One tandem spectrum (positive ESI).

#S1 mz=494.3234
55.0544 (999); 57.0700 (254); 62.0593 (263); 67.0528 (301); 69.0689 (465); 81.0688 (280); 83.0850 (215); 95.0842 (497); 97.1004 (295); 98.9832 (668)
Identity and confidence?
Best ion formula, uncertain: C24H49NO7P+. Retention 3.9 min.
Peaks:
55.0544 C4H7+
57.0700 C4H9+
62.0593 C2H8NO+
69.0689 C5H9+
83.0850 C6H11+
97.1004 C7H13+
98.9832 H4O4P+

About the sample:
Organism: Tunicata
Mass spectrometer: 6545 Q-TOF LC/MS
Study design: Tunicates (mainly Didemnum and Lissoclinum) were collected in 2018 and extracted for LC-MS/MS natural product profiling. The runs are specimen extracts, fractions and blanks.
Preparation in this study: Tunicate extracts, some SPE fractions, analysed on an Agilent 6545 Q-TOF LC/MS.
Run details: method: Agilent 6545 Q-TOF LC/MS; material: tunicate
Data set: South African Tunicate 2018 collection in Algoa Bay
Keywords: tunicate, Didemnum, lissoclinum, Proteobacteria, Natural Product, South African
